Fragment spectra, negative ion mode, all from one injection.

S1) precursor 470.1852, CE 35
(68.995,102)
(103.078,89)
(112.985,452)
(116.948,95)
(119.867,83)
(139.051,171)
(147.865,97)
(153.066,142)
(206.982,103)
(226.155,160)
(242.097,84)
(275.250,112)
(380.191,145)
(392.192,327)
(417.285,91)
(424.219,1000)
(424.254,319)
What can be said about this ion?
Likely metal adduct ion. RT = 101 s

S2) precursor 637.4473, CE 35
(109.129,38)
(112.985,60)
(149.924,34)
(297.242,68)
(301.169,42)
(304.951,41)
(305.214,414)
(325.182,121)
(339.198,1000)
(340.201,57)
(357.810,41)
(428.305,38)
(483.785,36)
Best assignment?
Candidate ion formulas, none certain: C34H66ClO8- (75% of fragment height). The spectrum may be mixed. RT = 121 s

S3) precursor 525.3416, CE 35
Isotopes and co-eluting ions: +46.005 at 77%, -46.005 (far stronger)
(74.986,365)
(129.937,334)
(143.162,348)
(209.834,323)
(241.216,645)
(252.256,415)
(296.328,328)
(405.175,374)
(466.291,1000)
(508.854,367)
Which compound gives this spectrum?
Ion formula C29H49O8-; adduct and structure open. Another ion of the same compound would help confirm this. Much of the strong signal is not assigned to this ion. RT = 139 s

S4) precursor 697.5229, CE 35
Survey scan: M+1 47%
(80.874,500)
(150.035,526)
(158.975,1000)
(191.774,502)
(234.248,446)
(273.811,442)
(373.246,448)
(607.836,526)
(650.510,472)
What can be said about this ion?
Likely inorganic or metal-containing ion. RT = 193 s

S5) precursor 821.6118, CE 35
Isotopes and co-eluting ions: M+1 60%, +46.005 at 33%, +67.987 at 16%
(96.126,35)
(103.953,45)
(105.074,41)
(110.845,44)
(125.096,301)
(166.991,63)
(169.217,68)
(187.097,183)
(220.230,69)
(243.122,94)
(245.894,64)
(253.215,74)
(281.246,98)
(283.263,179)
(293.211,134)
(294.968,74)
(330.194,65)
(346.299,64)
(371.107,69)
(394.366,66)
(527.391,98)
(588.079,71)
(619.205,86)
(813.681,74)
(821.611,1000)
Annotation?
Tentative composition C48H85O10-. Another ion of the same compound would help confirm this. RT = 331 s

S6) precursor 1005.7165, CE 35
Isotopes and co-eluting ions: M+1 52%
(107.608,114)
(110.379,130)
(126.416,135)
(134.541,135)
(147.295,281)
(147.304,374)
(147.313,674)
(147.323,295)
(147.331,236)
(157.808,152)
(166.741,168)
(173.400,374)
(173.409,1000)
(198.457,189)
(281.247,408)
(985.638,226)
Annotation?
Tentative composition C58H102O11P-. Much of the strong signal is not assigned to this ion. RT = 336 s

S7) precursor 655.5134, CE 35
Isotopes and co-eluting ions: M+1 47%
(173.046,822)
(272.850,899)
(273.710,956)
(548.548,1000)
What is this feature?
Likely inorganic or metal-containing ion. RT = 354 s

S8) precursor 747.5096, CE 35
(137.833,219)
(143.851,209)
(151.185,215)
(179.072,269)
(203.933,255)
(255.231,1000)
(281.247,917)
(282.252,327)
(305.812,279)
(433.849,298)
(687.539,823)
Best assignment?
Ion formula C40H76O10P-; adduct and structure open. A better scan would help confirm this. The spectrum may be mixed. RT = 367 s

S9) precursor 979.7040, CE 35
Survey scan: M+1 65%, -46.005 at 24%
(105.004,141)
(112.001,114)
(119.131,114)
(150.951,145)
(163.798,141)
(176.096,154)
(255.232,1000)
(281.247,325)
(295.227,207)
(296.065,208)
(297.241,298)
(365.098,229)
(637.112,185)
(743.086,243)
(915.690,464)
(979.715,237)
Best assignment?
Precursor loses CH2O2 + H2O to 915.690. RT = 422 s

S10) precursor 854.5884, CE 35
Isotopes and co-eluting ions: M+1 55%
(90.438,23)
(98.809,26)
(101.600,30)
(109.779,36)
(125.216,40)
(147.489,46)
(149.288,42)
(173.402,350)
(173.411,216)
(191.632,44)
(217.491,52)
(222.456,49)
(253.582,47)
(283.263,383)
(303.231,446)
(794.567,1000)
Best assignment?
Precursor loses C2H4O2 to 794.567. Fragment formulas: 794.567 C45H81NO8P-, 303.231 C20H31O2-. C47H85NO10P-; most likely C46H84NO8P as [M+HCOO]-. No structure assigned. RT = 447 s

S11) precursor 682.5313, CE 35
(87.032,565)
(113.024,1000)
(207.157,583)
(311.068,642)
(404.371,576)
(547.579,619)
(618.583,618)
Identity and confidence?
Likely inorganic or metal-containing ion. A better scan would help confirm this. RT = 447 s

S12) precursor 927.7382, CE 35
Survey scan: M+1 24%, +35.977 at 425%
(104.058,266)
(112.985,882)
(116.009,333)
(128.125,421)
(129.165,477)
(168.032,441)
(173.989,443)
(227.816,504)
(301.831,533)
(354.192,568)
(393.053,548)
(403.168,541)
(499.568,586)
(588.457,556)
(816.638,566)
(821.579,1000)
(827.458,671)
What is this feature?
Tentative composition C61H97O6-. The selected precursor is its M+2 isotope peak. RT = 555 s

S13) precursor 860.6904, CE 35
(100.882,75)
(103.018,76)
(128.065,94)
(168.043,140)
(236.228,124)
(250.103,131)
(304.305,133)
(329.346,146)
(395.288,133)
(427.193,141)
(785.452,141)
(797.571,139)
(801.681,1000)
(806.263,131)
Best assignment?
Tentative composition C48H96N2O8P-. The selected precursor is its M+1 isotope peak. RT = 598 s

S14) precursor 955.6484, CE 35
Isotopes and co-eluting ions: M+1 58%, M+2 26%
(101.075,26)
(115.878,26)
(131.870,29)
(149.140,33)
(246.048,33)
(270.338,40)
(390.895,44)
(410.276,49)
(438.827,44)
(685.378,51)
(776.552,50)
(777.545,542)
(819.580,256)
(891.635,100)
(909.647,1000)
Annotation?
Precursor loses CH2O2 to 909.647, CH2O2 + H2O to 891.635. RT = 621 s

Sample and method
Source: Homo sapiens
Mass spectrometer: Obitrap ID-X Tribrid
Sample metadata: clinical group: deceased body donor; material: tibial bone; decomposition stage: Fresh; method: HILIC, negative ESI, metabolomics; time: 2-10 days (fresh, pre-placement)
Project: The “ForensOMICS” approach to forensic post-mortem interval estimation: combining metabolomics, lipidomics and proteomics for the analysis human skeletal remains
